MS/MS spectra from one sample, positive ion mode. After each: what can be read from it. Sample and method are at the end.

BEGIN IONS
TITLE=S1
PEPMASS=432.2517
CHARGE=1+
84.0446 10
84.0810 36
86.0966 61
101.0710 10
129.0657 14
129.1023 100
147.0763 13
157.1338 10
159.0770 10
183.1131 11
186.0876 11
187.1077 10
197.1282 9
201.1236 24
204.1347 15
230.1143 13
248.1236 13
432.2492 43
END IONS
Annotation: Low-mass fragments fit 157.1338 C8H17N2O+, 147.0763 C5H11N2O3+, 129.0657 C5H9N2O2+, 101.0710 C4H9N2O+, 86.0966 C5H12N+, 84.0810 C5H10N+, 84.0446 C4H6NO+. Often a marker: 86.0966 (leucine or isoleucine immonium), 84.0810 (lysine or pipecolate immonium); isomers are possible. Formula: undetermined. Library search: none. Elutes at 36 s.

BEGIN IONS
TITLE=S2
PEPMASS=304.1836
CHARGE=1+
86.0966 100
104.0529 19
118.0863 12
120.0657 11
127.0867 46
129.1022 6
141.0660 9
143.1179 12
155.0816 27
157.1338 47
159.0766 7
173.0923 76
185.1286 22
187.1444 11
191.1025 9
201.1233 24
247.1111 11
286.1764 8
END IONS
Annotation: Low-mass fragments fit 120.0657 C4H10NO3+, 118.0863 C5H12NO2+, 86.0966 C5H12N+. Often a marker: 86.0966 (leucine or isoleucine immonium); isomers are possible. Formula: undetermined. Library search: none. Elutes at 36 s.

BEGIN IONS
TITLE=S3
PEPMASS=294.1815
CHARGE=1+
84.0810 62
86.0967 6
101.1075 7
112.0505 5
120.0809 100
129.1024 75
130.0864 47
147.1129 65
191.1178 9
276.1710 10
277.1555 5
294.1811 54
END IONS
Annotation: Likely phenylalanyllysine, NCCCCC(NC(=O)C(N)Cc1ccccc1)C(=O)O or a close isomer (C15H23N3O3, [M+H]+). Likely class: Carboxylic acids and derivatives. Elutes at 41 s.
Possible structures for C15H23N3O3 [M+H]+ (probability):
- phenylalanyllysine, NCCCCC(NC(=O)C(N)Cc1ccccc1)C(=O)O, p=0.73
- Lysylphenylalanine, NCCCCC(N)C(=O)NC(Cc1ccccc1)C(=O)O, p=0.03
- none of these, p=0.24
Assigned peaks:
- 84.0810: C5H10N+
- 86.0967: C5H12N+
- 101.1075: C5H13N2+
- 112.0505: C4H6N3O+
- 120.0809: C8H10N+
- 129.1024: C6H13N2O+
- 130.0864: C6H12NO2+
- 147.1129: C6H15N2O2+
- 191.1178: C11H15N2O+
- 276.1710: C15H22N3O2+ (loss of H2O)
- 277.1555: C15H21N2O3+ (loss of NH3)
- 294.1811: precursor

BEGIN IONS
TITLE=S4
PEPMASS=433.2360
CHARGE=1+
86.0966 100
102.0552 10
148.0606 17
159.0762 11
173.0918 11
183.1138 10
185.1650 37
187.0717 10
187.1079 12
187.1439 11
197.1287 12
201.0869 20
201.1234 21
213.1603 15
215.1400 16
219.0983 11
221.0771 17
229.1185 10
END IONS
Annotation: Low-mass fragments fit 173.0918 C7H13N2O3+, 159.0762 C6H11N2O3+, 102.0552 C4H8NO2+, 86.0966 C5H12N+. Often a marker: 86.0966 (leucine or isoleucine immonium); isomers are possible. Formula: undetermined. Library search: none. Elutes at 43 s.

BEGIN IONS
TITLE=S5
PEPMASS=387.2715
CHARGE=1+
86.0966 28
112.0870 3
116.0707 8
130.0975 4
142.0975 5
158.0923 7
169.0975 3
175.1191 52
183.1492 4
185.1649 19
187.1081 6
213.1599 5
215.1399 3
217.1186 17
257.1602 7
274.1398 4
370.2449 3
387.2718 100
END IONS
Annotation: Tentatively VIR, CCC(C)C(NC(=O)C(N)C(C)C)C(=O)NC(CCCN=C(N)N)C(=O)O or a related isomer (C17H34N6O4, [M+H]+). Elutes at 44 s.
Assigned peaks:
- 86.0966: C5H12N+
- 112.0870: C5H10N3+
- 116.0707: C5H10NO2+
- 130.0975: C5H12N3O+
- 142.0975: C6H12N3O+
- 158.0923: C6H12N3O2+
- 169.0975: C8H13N2O2+
- 175.1191: C6H15N4O2+
- 183.1492: C10H19N2O+
- 185.1649: C10H21N2O+
- 187.1081: C8H15N2O3+
- 213.1599: C11H21N2O2+
- 215.1399: C10H19N2O3+
- 217.1186: C9H17N2O4+
- 257.1602: C11H21N4O3+
- 370.2449: C17H32N5O4+ (loss of NH3)
- 387.2718: precursor

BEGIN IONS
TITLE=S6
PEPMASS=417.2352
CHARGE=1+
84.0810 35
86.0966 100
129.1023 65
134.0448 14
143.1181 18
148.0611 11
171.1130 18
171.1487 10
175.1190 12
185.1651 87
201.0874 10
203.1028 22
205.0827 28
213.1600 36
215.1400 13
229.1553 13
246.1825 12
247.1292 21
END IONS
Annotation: Likely formula C18H32N4O7 ([M+H]+, ion C18H33N4O7+). A better scan would help confirm this. Elutes at 51 s.
Assigned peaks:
- 84.0810: C5H10N+
- 86.0966: C5H12N+
- 129.1023: C6H13N2O+
- 134.0448: C4H8NO4+
- 143.1181: C7H15N2O+
- 148.0611: C5H10NO4+
- 171.1130: C8H15N2O2+
- 171.1487: C9H19N2O+
- 175.1190: C6H15N4O2+
- 185.1651: C10H21N2O+
- 201.0874: C8H13N2O4+
- 203.1028: C8H15N2O4+
- 205.0827: C7H13N2O5+
- 213.1600: C11H21N2O2+
- 215.1400: C10H19N2O3+
- 229.1553: C11H21N2O3+
- 246.1825: C11H24N3O3+
- 247.1292: C10H19N2O5+

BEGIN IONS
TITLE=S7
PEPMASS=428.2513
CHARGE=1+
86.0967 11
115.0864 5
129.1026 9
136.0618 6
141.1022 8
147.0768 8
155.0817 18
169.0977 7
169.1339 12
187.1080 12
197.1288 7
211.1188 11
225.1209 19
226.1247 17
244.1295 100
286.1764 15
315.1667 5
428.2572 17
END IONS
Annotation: Tentative composition C19H34N5O6+. A better scan would help confirm this. Elutes at 53 s.
Possible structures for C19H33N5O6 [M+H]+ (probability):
- CCC(C)C(NC(=O)C(C)N)C(=O)N1CCCC1C(=O)NC(CCC(N)=O)C(=O)O (in silico), p=0.06
- CC(C)CC(NC(=O)C(C)N)C(=O)N1CCCC1C(=O)NC(CCC(N)=O)C(=O)O (in silico), p=0.05
- none of these, p=0.89
Assigned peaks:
- 86.0967: C5H12N+
- 115.0864: C5H11N2O+
- 129.1026: C6H13N2O+
- 136.0618: C5H6N5+
- 141.1022: C7H13N2O+
- 147.0768: C5H11N2O3+
- 155.0817: C7H11N2O2+
- 169.0977: C8H13N2O2+
- 169.1339: C9H17N2O+
- 187.1080: C8H15N2O3+
- 197.1288: C10H17N2O2+
- 244.1295: C10H18N3O4+
- 286.1764: C13H24N3O4+
- 315.1667: C13H23N4O5+

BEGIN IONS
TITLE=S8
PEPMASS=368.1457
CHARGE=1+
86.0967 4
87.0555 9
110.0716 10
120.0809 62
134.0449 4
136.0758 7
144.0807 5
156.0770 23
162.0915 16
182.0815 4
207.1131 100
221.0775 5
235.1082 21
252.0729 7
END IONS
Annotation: Tentatively Ser-Phe-Asp, NC(CO)C(=O)NC(Cc1ccccc1)C(=O)NC(CC(=O)O)C(=O)O or a related isomer (C16H21N3O7, [M+H]+). Likely class: Polypeptides. Elutes at 53 s.
Possible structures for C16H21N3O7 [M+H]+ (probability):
- Ser-Phe-Asp, NC(CO)C(=O)NC(Cc1ccccc1)C(=O)NC(CC(=O)O)C(=O)O, p=0.54
- Phe-Ser-Asp, NC(Cc1ccccc1)C(=O)NC(CO)C(=O)NC(CC(=O)O)C(=O)O, p=0.04
- none of these, p=0.42
Assigned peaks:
- 86.0967: C5H12N+
- 87.0555: C3H7N2O+
- 110.0716: C5H8N3+
- 120.0809: C8H10N+
- 134.0449: C4H8NO4+
- 136.0758: C8H10NO+
- 144.0807: C10H10N+
- 156.0770: C6H10N3O2+
- 162.0915: C10H12NO+
- 182.0815: C9H12NO3+
- 207.1131: C11H15N2O2+
- 221.0775: C7H13N2O6+
- 235.1082: C12H15N2O3+

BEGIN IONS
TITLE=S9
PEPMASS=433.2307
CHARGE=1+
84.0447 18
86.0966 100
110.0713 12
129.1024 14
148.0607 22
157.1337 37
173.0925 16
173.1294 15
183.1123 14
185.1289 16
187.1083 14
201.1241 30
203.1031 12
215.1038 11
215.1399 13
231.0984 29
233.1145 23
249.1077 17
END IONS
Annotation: Likely formula C18H32N4O8 ([M+H]+, ion C18H33N4O8+). A better scan would help confirm this. Elutes at 60 s.
Assigned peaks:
- 84.0447: C4H6NO+
- 86.0966: C5H12N+
- 110.0713: C5H8N3+
- 129.1024: C6H13N2O+
- 148.0607: C5H10NO4+
- 157.1337: C8H17N2O+
- 173.0925: C7H13N2O3+
- 173.1294: C8H17N2O2+
- 183.1123: C9H15N2O2+
- 185.1289: C9H17N2O2+
- 187.1083: C8H15N2O3+
- 201.1241: C9H17N2O3+
- 203.1031: C8H15N2O4+
- 215.1038: C9H15N2O4+
- 215.1399: C10H19N2O3+
- 231.0984: C9H15N2O5+
- 233.1145: C9H17N2O5+
- 249.1077: C9H17N2O6+

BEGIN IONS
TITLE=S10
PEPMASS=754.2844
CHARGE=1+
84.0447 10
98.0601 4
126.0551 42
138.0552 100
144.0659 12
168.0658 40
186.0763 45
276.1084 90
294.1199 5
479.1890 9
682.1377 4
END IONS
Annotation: Tentatively CC(=O)NC1C(OC2C(CO)OC(O)C(NC(C)=O)C2OC(C)C(=O)O)OC(CO)C(OC2OC(CO)C(O)C(OC(C)C(=O)O)C2NC(C)=O)C1O or a related isomer (C30H49N3O20, [M+H-H2O]+). Likely class: Organooxygen compounds. Elutes at 62 s.
Possible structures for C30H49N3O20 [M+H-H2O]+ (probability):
- CC(=O)NC1C(OC2C(CO)OC(O)C(NC(C)=O)C2OC(C)C(=O)O)OC(CO)C(OC2OC(CO)C(O)C(OC(C)C(=O)O)C2NC(C)=O)C1O, p=0.23
- none of these, p=0.77
Assigned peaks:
- 84.0447: C4H6NO+
- 98.0601: C5H8NO+
- 126.0551: C6H8NO2+
- 138.0552: C7H8NO2+
- 144.0659: C6H10NO3+
- 168.0658: C8H10NO3+
- 186.0763: C8H12NO4+
- 276.1084: C11H18NO7+
- 294.1199: C11H20NO8+
- 479.1890: C19H31N2O12+

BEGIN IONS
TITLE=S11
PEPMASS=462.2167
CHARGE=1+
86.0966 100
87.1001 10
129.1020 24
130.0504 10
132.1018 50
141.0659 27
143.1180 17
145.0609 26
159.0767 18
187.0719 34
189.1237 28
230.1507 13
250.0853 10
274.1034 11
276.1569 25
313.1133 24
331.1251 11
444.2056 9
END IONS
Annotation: Low-mass fragments fit 159.0767 C6H11N2O3+, 145.0609 C5H9N2O3+, 141.0659 C6H9N2O2+, 130.0504 C5H8NO3+, 86.0966 C5H12N+. Often a marker: 86.0966 (leucine or isoleucine immonium); isomers are possible. Tentative formulas, best first: C23H33N3O5P+ (score 0.23, explains 93%). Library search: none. Elutes at 66 s.

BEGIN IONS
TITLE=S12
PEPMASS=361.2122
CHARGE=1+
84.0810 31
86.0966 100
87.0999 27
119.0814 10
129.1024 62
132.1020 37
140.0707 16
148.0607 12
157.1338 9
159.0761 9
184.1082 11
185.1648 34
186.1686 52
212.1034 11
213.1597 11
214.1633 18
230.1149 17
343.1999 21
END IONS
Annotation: Low-mass fragments fit 159.0761 C6H11N2O3+, 157.1338 C8H17N2O+, 119.0814 C4H11N2O2+, 86.0966 C5H12N+, 84.0810 C5H10N+. Often a marker: 86.0966 (leucine or isoleucine immonium), 84.0810 (lysine or pipecolate immonium); isomers are possible. Formula: undetermined. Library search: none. Elutes at 67 s.

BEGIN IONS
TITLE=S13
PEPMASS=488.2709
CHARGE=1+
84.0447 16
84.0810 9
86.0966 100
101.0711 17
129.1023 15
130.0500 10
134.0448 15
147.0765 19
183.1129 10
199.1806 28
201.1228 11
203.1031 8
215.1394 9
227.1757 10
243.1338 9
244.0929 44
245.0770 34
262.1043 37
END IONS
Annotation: Likely formula C21H37N5O8 ([M+H]+, ion C21H38N5O8+). A better scan would help confirm this. Elutes at 85 s.
Assigned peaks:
- 84.0447: C4H6NO+
- 84.0810: C5H10N+
- 86.0966: C5H12N+
- 101.0711: C4H9N2O+
- 129.1023: C6H13N2O+
- 130.0500: C5H8NO3+
- 134.0448: C4H8NO4+
- 147.0765: C5H11N2O3+
- 183.1129: C9H15N2O2+
- 199.1806: C11H23N2O+
- 201.1228: C9H17N2O3+
- 203.1031: C8H15N2O4+
- 215.1394: C10H19N2O3+
- 227.1757: C12H23N2O2+
- 243.1338: C11H19N2O4+
- 244.0929: C9H14N3O5+
- 245.0770: C9H13N2O6+
- 262.1043: C9H16N3O6+

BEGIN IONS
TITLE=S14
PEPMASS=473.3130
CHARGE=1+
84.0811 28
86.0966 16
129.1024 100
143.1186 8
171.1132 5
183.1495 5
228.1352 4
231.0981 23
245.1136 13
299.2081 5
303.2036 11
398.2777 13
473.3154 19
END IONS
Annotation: Low-mass fragments fit 143.1186 C7H15N2O+, 129.1024 C6H13N2O+, 86.0966 C5H12N+, 84.0811 C5H10N+. Often a marker: 86.0966 (leucine or isoleucine immonium), 84.0811 (lysine or pipecolate immonium); isomers are possible. Formula: undetermined. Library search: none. Elutes at 88 s.

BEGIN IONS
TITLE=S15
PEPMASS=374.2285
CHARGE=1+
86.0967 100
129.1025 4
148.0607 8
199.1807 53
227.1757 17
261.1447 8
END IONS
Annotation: Tentatively Ile-Ile-Glu, CCC(C)C(N)C(=O)NC(C(=O)NC(CCC(=O)O)C(=O)O)C(C)CC or a related isomer (C17H31N3O6, [M+H]+). Elutes at 89 s.
Possible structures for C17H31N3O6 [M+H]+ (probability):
- Ile-Ile-Glu, CCC(C)C(N)C(=O)NC(C(=O)NC(CCC(=O)O)C(=O)O)C(C)CC, p=0.17
- Leu-Leu-Glu, CC(C)CC(N)C(=O)NC(CC(C)C)C(=O)NC(CCC(=O)O)C(=O)O, p=0.10
- Ile-Leu-Glu, CCC(C)C(N)C(=O)NC(CC(C)C)C(=O)NC(CCC(=O)O)C(=O)O, p=0.07
- Leu-Ile-Glu, CCC(C)C(NC(=O)C(N)CC(C)C)C(=O)NC(CCC(=O)O)C(=O)O, p=0.05
- none of these, p=0.61
Assigned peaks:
- 86.0967: C5H12N+
- 129.1025: C6H13N2O+
- 148.0607: C5H10NO4+
- 199.1807: C11H23N2O+
- 227.1757: C12H23N2O2+
- 261.1447: C11H21N2O5+

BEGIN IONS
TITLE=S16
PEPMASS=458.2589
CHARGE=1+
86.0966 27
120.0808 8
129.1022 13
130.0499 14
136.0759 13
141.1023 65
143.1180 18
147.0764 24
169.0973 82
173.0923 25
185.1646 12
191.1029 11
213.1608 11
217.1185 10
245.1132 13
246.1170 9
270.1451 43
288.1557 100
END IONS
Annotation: Low-mass fragments fit 173.0923 C7H13N2O3+, 147.0764 C5H11N2O3+, 136.0759 C8H10NO+, 130.0499 C5H8NO3+, 120.0808 C8H10N+, 86.0966 C5H12N+. Often a marker: 86.0966 (leucine or isoleucine immonium); isomers are possible. Formula: undetermined. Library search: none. Elutes at 99 s.

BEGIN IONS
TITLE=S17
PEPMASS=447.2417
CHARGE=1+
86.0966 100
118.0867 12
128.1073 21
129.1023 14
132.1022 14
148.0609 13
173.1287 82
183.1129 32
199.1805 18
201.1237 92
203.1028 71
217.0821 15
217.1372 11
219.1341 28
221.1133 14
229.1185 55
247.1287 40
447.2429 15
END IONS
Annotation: Low-mass fragments fit 132.1022 C6H14NO2+, 128.1073 C7H14NO+, 118.0867 C5H12NO2+, 86.0966 C5H12N+. Often a marker: 86.0966 (leucine or isoleucine immonium); isomers are possible. Formula: undetermined. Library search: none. Elutes at 107 s.

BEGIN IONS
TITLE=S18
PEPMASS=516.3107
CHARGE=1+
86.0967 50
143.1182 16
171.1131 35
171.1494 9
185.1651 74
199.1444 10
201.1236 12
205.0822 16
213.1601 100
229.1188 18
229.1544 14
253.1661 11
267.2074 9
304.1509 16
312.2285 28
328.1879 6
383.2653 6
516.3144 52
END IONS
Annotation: Low-mass fragments fit 171.1131 C8H15N2O2+, 143.1182 C7H15N2O+, 86.0967 C5H12N+. Often a marker: 86.0967 (leucine or isoleucine immonium); isomers are possible. Tentative formulas, best first: C25H46N3O6S+ (score 0.27, explains 100%). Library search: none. Elutes at 115 s.

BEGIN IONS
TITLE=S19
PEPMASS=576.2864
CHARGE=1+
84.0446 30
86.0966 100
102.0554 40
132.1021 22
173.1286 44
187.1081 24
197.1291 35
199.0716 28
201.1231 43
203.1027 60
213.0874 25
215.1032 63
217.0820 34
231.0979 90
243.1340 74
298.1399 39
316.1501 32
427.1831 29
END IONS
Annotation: Low-mass fragments fit 132.1021 C6H14NO2+, 102.0554 C4H8NO2+, 86.0966 C5H12N+, 84.0446 C4H6NO+. Often a marker: 86.0966 (leucine or isoleucine immonium), 84.0446 (glutamate or glutamine fragment); isomers are possible. Formula: undetermined. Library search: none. Elutes at 124 s.

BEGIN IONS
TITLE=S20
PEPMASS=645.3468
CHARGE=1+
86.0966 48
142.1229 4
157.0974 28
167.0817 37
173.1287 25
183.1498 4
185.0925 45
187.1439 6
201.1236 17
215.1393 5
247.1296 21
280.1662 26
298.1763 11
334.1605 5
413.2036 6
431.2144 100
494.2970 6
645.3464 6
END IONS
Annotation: Low-mass fragments fit 173.1287 C8H17N2O2+, 167.0817 C8H11N2O2+, 157.0974 C7H13N2O2+, 86.0966 C5H12N+. Often a marker: 86.0966 (leucine or isoleucine immonium); isomers are possible. Formula: undetermined. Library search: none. Elutes at 130 s.

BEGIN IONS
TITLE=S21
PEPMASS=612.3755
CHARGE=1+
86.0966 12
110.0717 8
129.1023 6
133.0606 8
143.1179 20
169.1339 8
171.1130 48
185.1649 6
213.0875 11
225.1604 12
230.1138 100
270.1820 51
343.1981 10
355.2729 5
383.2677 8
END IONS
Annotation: Tentative composition C33H50N5O6+. Elutes at 133 s.
Assigned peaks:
- 86.0966: C5H12N+
- 110.0717: C5H8N3+
- 129.1023: C6H13N2O+
- 133.0606: C4H9N2O3+
- 143.1179: C7H15N2O+
- 169.1339: C9H17N2O+
- 171.1130: C8H15N2O2+
- 185.1649: C10H21N2O+
- 213.0875: C9H13N2O4+
- 225.1604: C12H21N2O2+
- 230.1138: C9H16N3O4+
- 270.1820: C13H24N3O3+
- 343.1981: C15H27N4O5+

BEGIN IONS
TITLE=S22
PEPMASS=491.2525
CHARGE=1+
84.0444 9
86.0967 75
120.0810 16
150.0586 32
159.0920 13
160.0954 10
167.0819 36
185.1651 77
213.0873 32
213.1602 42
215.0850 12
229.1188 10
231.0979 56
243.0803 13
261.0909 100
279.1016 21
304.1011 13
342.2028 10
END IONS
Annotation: Low-mass fragments fit 167.0819 C8H11N2O2+, 159.0920 C10H11N2+, 120.0810 C8H10N+, 86.0967 C5H12N+, 84.0444 C4H6NO+. Often a marker: 120.0810 (phenylalanine immonium), 86.0967 (leucine or isoleucine immonium); isomers are possible. Formula: undetermined. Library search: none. Elutes at 134 s.

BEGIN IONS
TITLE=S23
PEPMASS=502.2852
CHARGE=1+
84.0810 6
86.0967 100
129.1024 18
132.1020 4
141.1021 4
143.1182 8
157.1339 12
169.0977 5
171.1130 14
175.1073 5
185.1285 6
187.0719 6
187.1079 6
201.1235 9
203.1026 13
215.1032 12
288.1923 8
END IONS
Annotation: Low-mass fragments fit 157.1339 C8H17N2O+, 143.1182 C7H15N2O+, 129.1024 C6H13N2O+, 86.0967 C5H12N+, 84.0810 C5H10N+. Often a marker: 86.0967 (leucine or isoleucine immonium); isomers are possible. Formula: undetermined. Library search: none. Elutes at 142 s.

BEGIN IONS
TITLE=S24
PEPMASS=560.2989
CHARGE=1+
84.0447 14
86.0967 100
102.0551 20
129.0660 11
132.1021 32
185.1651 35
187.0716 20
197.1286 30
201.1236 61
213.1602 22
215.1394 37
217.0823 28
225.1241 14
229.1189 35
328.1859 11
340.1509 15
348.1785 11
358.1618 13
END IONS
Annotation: Low-mass fragments fit 132.1021 C6H14NO2+, 129.0660 C5H9N2O2+, 102.0551 C4H8NO2+, 86.0967 C5H12N+, 84.0447 C4H6NO+. Often a marker: 86.0967 (leucine or isoleucine immonium); isomers are possible. Formula: undetermined. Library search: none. Elutes at 143 s.

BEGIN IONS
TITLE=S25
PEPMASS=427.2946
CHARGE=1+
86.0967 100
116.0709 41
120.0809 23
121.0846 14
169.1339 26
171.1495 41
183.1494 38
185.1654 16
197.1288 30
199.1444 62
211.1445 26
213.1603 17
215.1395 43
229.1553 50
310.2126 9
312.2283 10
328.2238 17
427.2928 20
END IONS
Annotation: Likely formula C21H38N4O5 ([M+H]+, ion C21H39N4O5+). A better scan would help confirm this. Elutes at 143 s.
Assigned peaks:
- 86.0967: C5H12N+
- 116.0709: C5H10NO2+
- 120.0809: C8H10N+
- 169.1339: C9H17N2O+
- 171.1495: C9H19N2O+
- 183.1494: C10H19N2O+
- 185.1654: C10H21N2O+
- 197.1288: C10H17N2O2+
- 199.1444: C10H19N2O2+
- 211.1445: C11H19N2O2+
- 213.1603: C11H21N2O2+
- 215.1395: C10H19N2O3+
- 229.1553: C11H21N2O3+
- 310.2126: C16H28N3O3+
- 312.2283: C16H30N3O3+
- 328.2238: C16H30N3O4+ (loss of C5H9NO)
- 427.2928: precursor

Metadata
Source: Bacillus subtilis
MS platform: Q Exactive
Study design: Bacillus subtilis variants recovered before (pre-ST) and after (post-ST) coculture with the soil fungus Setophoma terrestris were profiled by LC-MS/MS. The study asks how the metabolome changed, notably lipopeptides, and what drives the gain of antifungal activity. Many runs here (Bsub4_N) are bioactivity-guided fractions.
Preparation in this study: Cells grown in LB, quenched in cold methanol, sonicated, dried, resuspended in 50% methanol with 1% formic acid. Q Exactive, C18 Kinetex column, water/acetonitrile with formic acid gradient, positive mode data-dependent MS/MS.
Data set: Bacillus-Fungus interaction IV
